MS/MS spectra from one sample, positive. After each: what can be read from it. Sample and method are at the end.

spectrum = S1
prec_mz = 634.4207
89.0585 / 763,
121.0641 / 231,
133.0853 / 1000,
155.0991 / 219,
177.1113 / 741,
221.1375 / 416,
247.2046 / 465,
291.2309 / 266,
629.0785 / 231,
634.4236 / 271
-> Low-mass fragments fit 89.0585 C4H9O2+. Often a marker: 89.0585 (polyethylene glycol unit); isomers are possible. Elutes at 6.1 min.

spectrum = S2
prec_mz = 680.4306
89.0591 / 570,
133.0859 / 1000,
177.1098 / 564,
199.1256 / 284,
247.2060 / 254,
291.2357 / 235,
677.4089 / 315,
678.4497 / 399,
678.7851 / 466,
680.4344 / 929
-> Low-mass fragments fit 133.0859 C6H13O3+, 89.0591 C4H9O2+. Often a marker: 133.0859 (polyethylene glycol unit), 89.0591 (polyethylene glycol unit); isomers are possible. Elutes at 6.1 min.

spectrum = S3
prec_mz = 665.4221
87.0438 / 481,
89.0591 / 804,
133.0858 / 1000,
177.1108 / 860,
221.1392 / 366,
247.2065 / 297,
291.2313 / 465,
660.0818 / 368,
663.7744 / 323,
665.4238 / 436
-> Low-mass fragments fit 133.0858 C6H13O3+, 89.0591 C4H9O2+, 87.0438 C4H7O2+. Often a marker: 133.0858 (polyethylene glycol unit), 89.0591 (polyethylene glycol unit); isomers are possible. Elutes at 6.1 min.

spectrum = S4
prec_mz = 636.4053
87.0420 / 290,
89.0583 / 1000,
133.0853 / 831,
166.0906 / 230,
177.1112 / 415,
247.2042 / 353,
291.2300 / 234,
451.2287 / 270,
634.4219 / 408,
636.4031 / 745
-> Low-mass fragments fit 89.0583 C4H9O2+. Often a marker: 89.0583 (polyethylene glycol unit); isomers are possible. Elutes at 6.1 min.

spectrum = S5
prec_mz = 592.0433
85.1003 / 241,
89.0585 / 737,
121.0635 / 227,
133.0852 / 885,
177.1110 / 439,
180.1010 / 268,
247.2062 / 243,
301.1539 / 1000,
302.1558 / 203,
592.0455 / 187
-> Low-mass fragments fit 89.0585 C4H9O2+, 85.1003 C6H13+. Often a marker: 89.0585 (polyethylene glycol unit); isomers are possible. Elutes at 6.1 min.

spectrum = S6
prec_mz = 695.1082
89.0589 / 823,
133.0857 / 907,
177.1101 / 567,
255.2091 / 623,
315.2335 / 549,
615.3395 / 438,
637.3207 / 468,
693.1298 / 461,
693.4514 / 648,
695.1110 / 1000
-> Low-mass fragments fit 89.0589 C4H9O2+. Often a marker: 89.0589 (polyethylene glycol unit); isomers are possible. Elutes at 6.1 min.

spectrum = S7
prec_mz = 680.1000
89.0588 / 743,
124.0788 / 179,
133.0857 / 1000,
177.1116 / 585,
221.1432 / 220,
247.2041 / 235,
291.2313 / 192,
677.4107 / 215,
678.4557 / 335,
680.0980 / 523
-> Low-mass fragments fit 89.0588 C4H9O2+. Often a marker: 89.0588 (polyethylene glycol unit); isomers are possible. Elutes at 6.1 min.

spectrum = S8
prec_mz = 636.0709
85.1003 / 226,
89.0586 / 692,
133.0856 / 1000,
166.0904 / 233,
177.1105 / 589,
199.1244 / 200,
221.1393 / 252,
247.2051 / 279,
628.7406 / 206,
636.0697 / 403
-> Low-mass fragments fit 89.0586 C4H9O2+, 85.1003 C6H13+. Often a marker: 89.0586 (polyethylene glycol unit); isomers are possible. Elutes at 6.1 min.

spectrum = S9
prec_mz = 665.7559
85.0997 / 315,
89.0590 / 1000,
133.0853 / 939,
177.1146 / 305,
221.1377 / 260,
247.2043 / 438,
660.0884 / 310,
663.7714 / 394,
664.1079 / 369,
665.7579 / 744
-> Low-mass fragments fit 89.0590 C4H9O2+. Often a marker: 89.0590 (polyethylene glycol unit); isomers are possible. Elutes at 6.1 min.

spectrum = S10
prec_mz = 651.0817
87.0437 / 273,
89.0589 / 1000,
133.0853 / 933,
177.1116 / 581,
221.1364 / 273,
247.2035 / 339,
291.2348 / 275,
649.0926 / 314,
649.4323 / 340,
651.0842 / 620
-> Low-mass fragments fit 89.0589 C4H9O2+, 87.0437 C4H7O2+. Often a marker: 89.0589 (polyethylene glycol unit); isomers are possible. Elutes at 6.1 min.

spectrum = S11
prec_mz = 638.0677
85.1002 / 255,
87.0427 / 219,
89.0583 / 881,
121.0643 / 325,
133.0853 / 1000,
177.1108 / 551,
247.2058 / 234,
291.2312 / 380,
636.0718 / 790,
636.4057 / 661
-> Low-mass fragments fit 89.0583 C4H9O2+, 87.0427 C4H7O2+, 85.1002 C6H13+. Often a marker: 89.0583 (polyethylene glycol unit); isomers are possible. Elutes at 6.1 min.

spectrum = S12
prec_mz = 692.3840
89.0589 / 633 <C4H9O2+>,
133.0845 / 717 <C6H13O3+>,
144.0766 / 416,
177.1104 / 454 <C8H17O4+>,
255.2112 / 1000 <C19H27+>,
315.2280 / 452,
615.3418 / 998,
616.3436 / 405,
637.3169 / 380,
692.3900 / 492 <C33H58NO14+ (precursor)>
-> Tentative composition C33H58NO14+. Elutes at 6.1 min.

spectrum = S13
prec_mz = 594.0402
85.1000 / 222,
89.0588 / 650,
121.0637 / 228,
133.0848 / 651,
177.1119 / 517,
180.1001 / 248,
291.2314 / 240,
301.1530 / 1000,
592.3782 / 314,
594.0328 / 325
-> Low-mass fragments fit 89.0588 C4H9O2+, 85.1000 C6H13+. Often a marker: 89.0588 (polyethylene glycol unit); isomers are possible. Elutes at 6.1 min.

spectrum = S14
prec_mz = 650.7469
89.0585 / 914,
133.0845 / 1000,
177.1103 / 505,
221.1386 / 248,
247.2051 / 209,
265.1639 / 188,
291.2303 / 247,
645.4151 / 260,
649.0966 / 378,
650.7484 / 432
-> Low-mass fragments fit 89.0585 C4H9O2+. Often a marker: 89.0585 (polyethylene glycol unit); isomers are possible. Elutes at 6.1 min.

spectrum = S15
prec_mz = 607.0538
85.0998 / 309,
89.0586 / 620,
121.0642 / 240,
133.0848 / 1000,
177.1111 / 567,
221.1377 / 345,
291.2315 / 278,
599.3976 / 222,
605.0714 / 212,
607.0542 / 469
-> Low-mass fragments fit 89.0586 C4H9O2+, 85.0998 C6H13+. Often a marker: 89.0586 (polyethylene glycol unit); isomers are possible. Elutes at 6.1 min.

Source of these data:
Source: Homo sapiens
Mass spectrometer: maXis impact HD
Preparation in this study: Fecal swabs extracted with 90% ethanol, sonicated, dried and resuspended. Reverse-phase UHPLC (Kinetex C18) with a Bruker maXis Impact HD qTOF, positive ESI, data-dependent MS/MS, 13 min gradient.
Extract: 90% ethanol-water
Method: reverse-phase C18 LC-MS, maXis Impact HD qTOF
Material: stool (fecal swab)
Study: American Gut Phase 1 - Metabolomics
